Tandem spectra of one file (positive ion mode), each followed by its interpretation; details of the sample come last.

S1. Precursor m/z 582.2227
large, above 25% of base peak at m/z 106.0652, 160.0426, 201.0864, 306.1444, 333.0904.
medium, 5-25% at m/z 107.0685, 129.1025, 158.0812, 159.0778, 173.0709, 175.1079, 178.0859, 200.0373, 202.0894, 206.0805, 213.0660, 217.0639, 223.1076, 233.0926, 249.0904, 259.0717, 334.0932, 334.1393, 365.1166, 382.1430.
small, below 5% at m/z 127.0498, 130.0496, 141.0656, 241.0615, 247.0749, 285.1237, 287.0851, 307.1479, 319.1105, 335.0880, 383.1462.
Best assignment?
Ion formula probably C25H36N5O9S+. (p = 0.69). Observed at 254 s.
Assigned peaks: m/z 382.1430 C17H24N3O5S+; m/z 365.1166 C17H21N2O5S+; m/z 333.0904 C16H17N2O4S+; m/z 319.1105 C16H19N2O3S+; m/z 306.1444 C15H20N3O4+; m/z 233.0926 C12H13N2O3+; m/z 223.1076 C11H15N2O3+; m/z 206.0805 C11H12NO3+; m/z 201.0864 C8H13N2O4+; m/z 200.0373 C8H10NO3S+; m/z 178.0859 C10H12NO2+; m/z 175.1079 C7H15N2O3+; m/z 173.0709 C10H9N2O+; m/z 160.0426 C6H10NO2S+; m/z 158.0812 C7H12NO3+; m/z 141.0656 C6H9N2O2+; m/z 130.0496 C5H8NO3+; m/z 129.1025 C6H13N2O+; m/z 106.0652 C7H8N+

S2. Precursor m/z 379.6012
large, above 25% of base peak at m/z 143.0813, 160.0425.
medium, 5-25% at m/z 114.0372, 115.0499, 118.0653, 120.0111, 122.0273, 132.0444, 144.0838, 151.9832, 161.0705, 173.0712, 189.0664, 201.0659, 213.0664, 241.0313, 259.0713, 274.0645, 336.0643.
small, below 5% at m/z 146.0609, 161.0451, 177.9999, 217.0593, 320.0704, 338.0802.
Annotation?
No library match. Formula: undetermined. Low-mass fragments fit 161.0705 C9H9N2O+, 143.0813 C6H11N2O2+, 118.0653 C8H8N+, 115.0499 C4H7N2O2+. Observed at 212 s.

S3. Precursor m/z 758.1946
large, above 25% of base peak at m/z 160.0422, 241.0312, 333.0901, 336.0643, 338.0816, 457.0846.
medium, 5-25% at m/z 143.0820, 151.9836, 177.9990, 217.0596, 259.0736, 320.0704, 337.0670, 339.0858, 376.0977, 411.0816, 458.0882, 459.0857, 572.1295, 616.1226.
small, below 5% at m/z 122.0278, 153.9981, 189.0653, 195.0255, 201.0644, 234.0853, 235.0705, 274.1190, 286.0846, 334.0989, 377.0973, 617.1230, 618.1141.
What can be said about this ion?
Ion formula probably C29H40N7O11S3+. (p = 0.55). Observed at 214 s.
Assigned peaks: m/z 274.1190 C14H16N3O3+; m/z 235.0705 C11H11N2O4+; m/z 160.0422 C6H10NO2S+; m/z 153.9981 C2H4NO7+; m/z 143.0820 C6H11N2O2+

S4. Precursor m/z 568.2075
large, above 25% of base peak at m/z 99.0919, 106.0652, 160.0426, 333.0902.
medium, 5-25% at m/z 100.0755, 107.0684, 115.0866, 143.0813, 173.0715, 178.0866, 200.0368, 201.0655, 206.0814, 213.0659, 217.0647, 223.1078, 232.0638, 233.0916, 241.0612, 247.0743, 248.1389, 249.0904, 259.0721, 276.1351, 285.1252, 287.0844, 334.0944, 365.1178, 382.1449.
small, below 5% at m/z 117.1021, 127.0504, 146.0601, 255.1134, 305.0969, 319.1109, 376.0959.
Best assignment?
Ion formula probably C24H34N5O9S+. (p = 0.55). Observed at 207 s.
Assigned peaks: m/z 376.0959 C17H18N3O5S+ (loss of C7H16N2O4); m/z 333.0902 C16H17N2O4S+; m/z 319.1109 C16H19N2O3S+; m/z 276.1351 C14H18N3O3+; m/z 248.1389 C13H18N3O2+; m/z 247.0743 C9H15N2O4S+; m/z 241.0612 C13H9N2O3+; m/z 233.0916 C12H13N2O3+; m/z 232.0638 C9H14NO4S+; m/z 223.1078 C11H15N2O3+; m/z 206.0814 C11H12NO3+; m/z 178.0866 C10H12NO2+; m/z 173.0715 C10H9N2O+; m/z 160.0426 C6H10NO2S+; m/z 146.0601 C9H8NO+; m/z 143.0813 C6H11N2O2+; m/z 127.0504 C5H7N2O2+; m/z 117.1021 C5H13N2O+; m/z 115.0866 C5H11N2O+; m/z 106.0652 C7H8N+; m/z 100.0755 C5H10NO+; m/z 99.0919 C5H11N2+

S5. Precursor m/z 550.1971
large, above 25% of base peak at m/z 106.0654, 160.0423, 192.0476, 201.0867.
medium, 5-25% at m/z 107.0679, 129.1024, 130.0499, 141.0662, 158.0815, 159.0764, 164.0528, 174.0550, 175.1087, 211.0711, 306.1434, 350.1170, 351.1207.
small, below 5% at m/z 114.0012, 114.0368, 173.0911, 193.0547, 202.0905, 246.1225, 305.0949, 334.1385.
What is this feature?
C24H32N5O8S+; most likely C24H31N5O8S as [M+H]+. No structure assigned. (p = 0.83). Observed at 246 s.
Assigned peaks: m/z 350.1170 C16H20N3O4S+; m/z 306.1434 C21H22S+•; m/z 305.0949 C15H17N2O3S+; m/z 211.0711 C9H11N2O4+; m/z 201.0867 C8H13N2O4+; m/z 193.0547 C8H9N4S+; m/z 192.0476 C10H10NOS+; m/z 175.1087 C7H15N2O3+; m/z 174.0550 C10H8NO2+; m/z 164.0528 C9H10NS+; m/z 160.0423 C6H10NO2S+; m/z 159.0764 C6H11N2O3+; m/z 158.0815 C7H12NO3+; m/z 141.0662 C6H9N2O2+; m/z 130.0499 C5H8NO3+; m/z 129.1024 C6H13N2O+; m/z 106.0654 C7H8N+

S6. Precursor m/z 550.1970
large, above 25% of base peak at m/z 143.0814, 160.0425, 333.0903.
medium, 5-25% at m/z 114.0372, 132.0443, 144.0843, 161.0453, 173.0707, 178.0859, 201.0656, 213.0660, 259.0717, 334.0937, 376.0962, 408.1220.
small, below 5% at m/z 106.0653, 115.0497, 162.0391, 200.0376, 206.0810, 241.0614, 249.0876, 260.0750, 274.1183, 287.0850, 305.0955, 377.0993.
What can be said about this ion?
Tentatively CCN1CCN(C(=O)NC(C(=O)NC(C(=O)OC)C2NC(C(=O)O)C(C)(C)S2)c2ccccc2)C(=O)C1=O or a related isomer (C24H31N5O8S, [M+H]+). Class: Carboxylic acids and derivatives. (p = 0.64). Observed at 254 s.
Ranked candidates for C24H31N5O8S [M+H]+: CCN1CCN(C(=O)NC(C(=O)NC(C(=O)OC)C2NC(C(=O)O)C(C)(C)S2)c2ccccc2)C(=O)C1=O 64%; other 36%
Assigned peaks: m/z 408.1220 C18H22N3O6S+ (loss of C6H10N2O2); m/z 376.0962 C17H18N3O5S+ (loss of C7H14N2O3); m/z 333.0903 C16H17N2O4S+; m/z 259.0717 C13H11N2O4+; m/z 249.0876 C12H13N2O4+; m/z 206.0810 C11H12NO3+; m/z 200.0376 C8H10NO3S+; m/z 178.0859 C10H12NO2+; m/z 173.0707 C10H9N2O+; m/z 162.0391 C5H8NO5+; m/z 160.0425 C6H10NO2S+; m/z 143.0814 C6H11N2O2+; m/z 132.0443 C8H6NO+; m/z 115.0497 C4H7N2O2+; m/z 114.0372 C5H8NS+

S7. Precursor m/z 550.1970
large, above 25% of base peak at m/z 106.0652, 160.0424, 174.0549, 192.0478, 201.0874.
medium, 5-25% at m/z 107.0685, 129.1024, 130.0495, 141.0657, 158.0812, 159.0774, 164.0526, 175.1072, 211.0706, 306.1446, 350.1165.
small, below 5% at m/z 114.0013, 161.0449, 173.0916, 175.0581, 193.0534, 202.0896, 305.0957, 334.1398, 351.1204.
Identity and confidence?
C24H32N5O8S+; most likely C24H31N5O8S as [M+H]+. No structure assigned. (p = 0.84). Observed at 248 s.
Assigned peaks: m/z 350.1165 C16H20N3O4S+; m/z 306.1446 C15H20N3O4+; m/z 211.0706 C9H11N2O4+; m/z 201.0874 C8H13N2O4+; m/z 192.0478 C10H10NOS+; m/z 175.1072 C7H15N2O3+; m/z 174.0549 C10H8NO2+; m/z 164.0526 C9H10NS+; m/z 160.0424 C6H10NO2S+; m/z 159.0774 C6H11N2O3+; m/z 158.0812 C7H12NO3+; m/z 141.0657 C6H9N2O2+; m/z 130.0495 C5H8NO3+; m/z 129.1024 C6H13N2O+; m/z 114.0013 C4H4NOS+; m/z 106.0652 C7H8N+

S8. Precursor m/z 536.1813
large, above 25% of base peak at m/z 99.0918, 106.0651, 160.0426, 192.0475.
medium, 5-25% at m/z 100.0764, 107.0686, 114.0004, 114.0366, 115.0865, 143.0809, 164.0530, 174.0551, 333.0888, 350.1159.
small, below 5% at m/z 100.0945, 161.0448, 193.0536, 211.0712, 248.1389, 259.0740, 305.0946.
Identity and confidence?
Tentatively CCN(CCNC(=O)NC(C(=O)NC1C(=O)N2C1SC(C)(C)C2C(=O)O)c1ccccc1)C(=O)C(=O)O or a related isomer (C23H29N5O8S, [M+H]+). (p = 0.54). Observed at 205 s.
Ranked candidates for C23H29N5O8S [M+H]+: CCN(CCNC(=O)NC(C(=O)NC1C(=O)N2C1SC(C)(C)C2C(=O)O)c1ccccc1)C(=O)C(=O)O 54%; other 46%
Assigned peaks: m/z 350.1159 C16H20N3O4S+ (loss of C7H10N2O4); m/z 248.1389 C13H18N3O2+; m/z 211.0712 C9H11N2O4+; m/z 192.0475 C10H10NOS+; m/z 174.0551 C10H8NO2+; m/z 164.0530 C9H10NS+; m/z 160.0426 C6H10NO2S+; m/z 143.0809 C6H11N2O2+; m/z 115.0865 C5H11N2O+; m/z 114.0366 C5H8NS+; m/z 114.0004 C4H4NOS+; m/z 106.0651 C7H8N+; m/z 100.0764 C5H10NO+; m/z 99.0918 C5H11N2+

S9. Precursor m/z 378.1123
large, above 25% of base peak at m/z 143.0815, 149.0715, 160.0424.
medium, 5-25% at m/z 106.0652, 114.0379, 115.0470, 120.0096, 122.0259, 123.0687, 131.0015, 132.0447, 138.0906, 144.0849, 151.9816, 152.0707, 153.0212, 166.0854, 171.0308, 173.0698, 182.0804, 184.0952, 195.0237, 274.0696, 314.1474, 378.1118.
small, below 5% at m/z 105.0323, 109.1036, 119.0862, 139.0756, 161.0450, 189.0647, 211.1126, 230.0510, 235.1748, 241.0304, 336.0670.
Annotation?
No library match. Formula: undetermined. Low-mass fragments fit 152.0707 C8H10NO2+, 143.0815 C6H11N2O2+, 106.0652 C7H8N+. Observed at 211 s.

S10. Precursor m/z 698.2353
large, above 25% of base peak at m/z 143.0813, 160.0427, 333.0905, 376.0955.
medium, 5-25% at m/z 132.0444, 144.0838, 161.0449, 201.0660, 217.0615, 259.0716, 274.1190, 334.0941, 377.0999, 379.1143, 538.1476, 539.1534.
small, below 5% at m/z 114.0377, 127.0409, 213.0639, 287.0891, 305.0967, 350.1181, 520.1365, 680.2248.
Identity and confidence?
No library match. Candidate ion formulas, none certain: C38H40N3O6S2+ 0.11. Low-mass fragments fit 143.0813 C6H11N2O2+. Observed at 227 s.

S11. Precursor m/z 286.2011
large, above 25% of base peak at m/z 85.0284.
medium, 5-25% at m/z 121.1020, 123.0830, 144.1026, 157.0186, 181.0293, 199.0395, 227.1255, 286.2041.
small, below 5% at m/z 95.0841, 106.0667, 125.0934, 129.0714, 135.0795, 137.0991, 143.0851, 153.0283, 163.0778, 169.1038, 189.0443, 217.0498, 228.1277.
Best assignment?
Ion formula C15H28NO4+; adduct and structure open. A better scan would help confirm this. (p = 0.98). Observed at 223 s.
Assigned peaks: m/z 286.2041 precursor; m/z 144.1026 C7H14NO2+ (loss of C8H14O2); m/z 135.0795 C9H11O+ (loss of C6H17NO3); m/z 121.1020 C9H13+ (loss of C6H15NO4); m/z 85.0284 C4H5O2+

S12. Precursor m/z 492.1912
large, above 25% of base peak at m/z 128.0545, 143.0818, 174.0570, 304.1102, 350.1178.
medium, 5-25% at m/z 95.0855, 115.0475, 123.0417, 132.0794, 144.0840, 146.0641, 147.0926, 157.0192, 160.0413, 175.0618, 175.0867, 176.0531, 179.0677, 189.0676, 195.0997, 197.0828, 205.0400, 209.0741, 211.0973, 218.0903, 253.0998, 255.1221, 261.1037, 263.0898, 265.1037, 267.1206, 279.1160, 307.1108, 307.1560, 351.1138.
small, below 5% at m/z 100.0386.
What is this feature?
[M+H]+ of C22H29N5O6S, probably CCN1CCN(C(=O)NC(C(=O)NCC2NC(C(=O)O)C(C)(C)S2)c2ccccc2)C(=O)C1=O. (p = 0.73). Observed at 222 s.
Ranked candidates for C22H29N5O6S [M+H]+: CCN1CCN(C(=O)NC(C(=O)NCC2NC(C(=O)O)C(C)(C)S2)c2ccccc2)C(=O)C1=O 73%; other 27%
Assigned peaks: m/z 351.1138 C17H21NO5S+•; m/z 350.1178 C16H20N3O4S+ from *C(=O)NC(C(=O)NCC1NC(C(=O)O)C(C)(C)S1)c1ccccc1; m/z 307.1108 C15H19N2O3S+ from *C(C(=O)NCC1NC(C(=O)O)C(C)(C)S1)c1ccccc1; m/z 279.1160 C14H19N2O2S+; m/z 267.1206 C18H19S+; m/z 265.1037 C18H17S+; m/z 253.0998 C12H17N2O2S+; m/z 176.0531 C10H10NS+; m/z 175.0867 C10H11N2O+; m/z 147.0926 C9H11N2+; m/z 146.0641 C6H12NOS+; m/z 143.0818 C6H11N2O2+ from *N1CCN(CC)C(=O)C1=O; m/z 100.0386 C4H6NO2+; m/z 95.0855 C7H11+

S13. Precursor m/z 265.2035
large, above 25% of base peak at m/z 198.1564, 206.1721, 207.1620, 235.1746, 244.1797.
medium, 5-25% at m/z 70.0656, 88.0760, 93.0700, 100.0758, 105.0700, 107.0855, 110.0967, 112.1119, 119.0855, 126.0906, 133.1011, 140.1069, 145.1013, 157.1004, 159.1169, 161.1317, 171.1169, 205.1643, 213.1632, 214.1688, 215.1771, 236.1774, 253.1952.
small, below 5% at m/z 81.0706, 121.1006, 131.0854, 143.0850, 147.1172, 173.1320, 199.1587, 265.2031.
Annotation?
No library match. Formula: undetermined. Low-mass fragments fit 140.1069 C8H14NO+, 112.1119 C7H14N+, 110.0967 C7H12N+, 100.0758 C5H10NO+, 88.0760 C4H10NO+, 70.0656 C4H8N+. Observed at 199 s.

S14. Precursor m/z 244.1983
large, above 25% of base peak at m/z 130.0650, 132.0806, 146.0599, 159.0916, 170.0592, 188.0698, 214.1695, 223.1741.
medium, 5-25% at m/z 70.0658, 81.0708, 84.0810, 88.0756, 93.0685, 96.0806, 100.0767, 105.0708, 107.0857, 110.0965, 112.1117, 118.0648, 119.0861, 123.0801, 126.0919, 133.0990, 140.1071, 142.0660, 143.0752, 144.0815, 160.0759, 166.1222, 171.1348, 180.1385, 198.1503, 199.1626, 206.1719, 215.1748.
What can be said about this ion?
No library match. Formula: undetermined. Observed at 196 s.

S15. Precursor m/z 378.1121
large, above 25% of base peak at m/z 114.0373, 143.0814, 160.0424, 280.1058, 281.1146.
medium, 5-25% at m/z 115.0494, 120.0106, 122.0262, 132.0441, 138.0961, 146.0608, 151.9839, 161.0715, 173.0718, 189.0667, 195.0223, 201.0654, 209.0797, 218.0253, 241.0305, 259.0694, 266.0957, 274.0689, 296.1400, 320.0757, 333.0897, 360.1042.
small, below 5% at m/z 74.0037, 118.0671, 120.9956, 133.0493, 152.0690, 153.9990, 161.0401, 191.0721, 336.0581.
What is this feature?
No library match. Formula: undetermined. Low-mass fragments fit 143.0814 C6H11N2O2+, 132.0441 C8H6NO+. Observed at 217 s.

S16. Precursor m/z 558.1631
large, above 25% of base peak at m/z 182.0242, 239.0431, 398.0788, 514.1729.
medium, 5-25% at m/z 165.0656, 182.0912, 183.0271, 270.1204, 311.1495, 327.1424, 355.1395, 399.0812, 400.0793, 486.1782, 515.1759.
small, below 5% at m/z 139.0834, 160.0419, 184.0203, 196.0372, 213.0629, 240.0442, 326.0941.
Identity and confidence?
Tentatively CCN(CCNC(=O)NC(C(=O)NC1C(=O)N2C1SC(C)(C)C2C(=O)O)c1ccccc1)C(=O)C(=O)O or a related isomer (C23H29N5O8S, [M+Na]+). (p = 0.50). Observed at 206 s.
Assigned peaks: m/z 514.1729 C22H29N5NaO6S+ (loss of CO2); m/z 486.1782 C21H29N5NaO5S+ (loss of C2O3); m/z 398.0788 C17H17N3NaO5S+ (loss of C6H12N2O3); m/z 239.0431 C11H8N2NaO3+; m/z 213.0629 C10H10N2NaO2+; m/z 165.0656 C8H9N2O2+

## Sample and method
Source: Homo sapiens
Mass spectrometer: maXis
Preparation in this study: Plasma extracted with methanol, resuspended in 50% methanol; RP-HPLC C18 column, LC-MS/MS on maXis.
Method: RP-HPLC C18, LC-MS/MS, maXis
Material: plasma
Extract: methanol, resuspended in 50% methanol
Dose: 1x dilution
Study: HE test - plasma - untargeted MS
